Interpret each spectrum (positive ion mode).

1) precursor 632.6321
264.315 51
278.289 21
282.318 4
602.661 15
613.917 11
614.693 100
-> Tentative composition C42H82NO2+. A better scan would help confirm this. Much of the strong signal is not assigned to this ion. Retention 25.1 min.

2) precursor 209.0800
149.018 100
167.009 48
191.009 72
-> Ion formula C11H13O4+; adduct and structure open. A better scan would help confirm this. Much of the strong signal is not assigned to this ion. Retention 25.3 min.

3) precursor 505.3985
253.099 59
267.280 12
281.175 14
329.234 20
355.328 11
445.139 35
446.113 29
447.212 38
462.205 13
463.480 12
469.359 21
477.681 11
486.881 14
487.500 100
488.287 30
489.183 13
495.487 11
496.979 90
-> Tentative composition C30H53N2O4+. A better scan would help confirm this. Retention 25.4 min.

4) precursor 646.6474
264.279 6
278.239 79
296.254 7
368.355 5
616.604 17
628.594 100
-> Ion formula C43H84NO2+; adduct and structure open. A better scan would help confirm this. Much of the strong signal is not assigned to this ion. Retention 25.4 min.

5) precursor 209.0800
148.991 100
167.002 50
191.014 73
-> Ion formula C11H13O4+; adduct and structure open. A better scan would help confirm this. Much of the strong signal is not assigned to this ion. Retention 25.4 min.

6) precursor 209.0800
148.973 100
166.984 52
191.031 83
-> Ion formula C11H13O4+; adduct and structure open. A better scan would help confirm this. Much of the strong signal is not assigned to this ion. Retention 25.6 min.

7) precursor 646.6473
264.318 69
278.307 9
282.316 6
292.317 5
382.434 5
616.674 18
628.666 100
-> Tentative composition C43H84NO2+. A better scan would help confirm this. Much of the strong signal is not assigned to this ion. Retention 25.6 min.

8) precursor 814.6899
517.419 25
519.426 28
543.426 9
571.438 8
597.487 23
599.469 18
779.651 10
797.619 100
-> Ion formula C51H92NO6+; adduct and structure open. A better scan would help confirm this. Much of the strong signal is not assigned to this ion. Retention 25.6 min.

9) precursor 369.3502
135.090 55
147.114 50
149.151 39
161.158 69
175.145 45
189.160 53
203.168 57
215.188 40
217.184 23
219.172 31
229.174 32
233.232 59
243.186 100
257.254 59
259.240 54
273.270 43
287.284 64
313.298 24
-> Ion formula C27H45+; adduct and structure open. A better scan would help confirm this. Much of the strong signal is not assigned to this ion. Retention 25.7 min.

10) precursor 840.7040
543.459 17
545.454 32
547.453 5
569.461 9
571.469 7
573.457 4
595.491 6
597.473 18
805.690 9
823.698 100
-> Ion formula C53H94NO6+; adduct and structure open. Retention 25.8 min.

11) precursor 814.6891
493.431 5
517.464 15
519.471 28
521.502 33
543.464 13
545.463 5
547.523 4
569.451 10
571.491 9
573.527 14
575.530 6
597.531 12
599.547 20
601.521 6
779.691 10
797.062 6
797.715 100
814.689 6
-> Main product ions: 571.491 C34H67O6+, 547.523 C40H67+. Tentative composition C51H92NO6+. Much of the strong signal is not assigned to this ion. Retention 25.8 min.

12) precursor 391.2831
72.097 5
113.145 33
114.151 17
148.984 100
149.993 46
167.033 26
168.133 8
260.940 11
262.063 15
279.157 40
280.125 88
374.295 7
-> C24H39O4+; most likely C24H38O4 as [M+H]+. No structure assigned. Much of the strong signal is not assigned to this ion. Retention 25.8 min.

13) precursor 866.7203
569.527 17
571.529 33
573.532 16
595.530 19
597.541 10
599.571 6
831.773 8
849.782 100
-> Fragment formulas: 595.530 C37H71O5+, 571.529 C35H71O5+, 569.527 C39H69O2+. Tentative composition C55H96NO6+. Much of the strong signal is not assigned to this ion. Retention 25.9 min.

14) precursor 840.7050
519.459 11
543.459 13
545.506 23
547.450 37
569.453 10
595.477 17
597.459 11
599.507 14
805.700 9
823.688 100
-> Tentative composition C53H94NO6+. Retention 25.9 min.

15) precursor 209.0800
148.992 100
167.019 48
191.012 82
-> Tentative composition C11H13O4+. A better scan would help confirm this. Much of the strong signal is not assigned to this ion. Retention 25.9 min.

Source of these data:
Species: Homo sapiens
Acquired on: LTQ Velos ETD
Clinical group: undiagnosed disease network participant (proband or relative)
Material: blood plasma
Method: LC-MS/MS lipidomics, positive mode
Dataset: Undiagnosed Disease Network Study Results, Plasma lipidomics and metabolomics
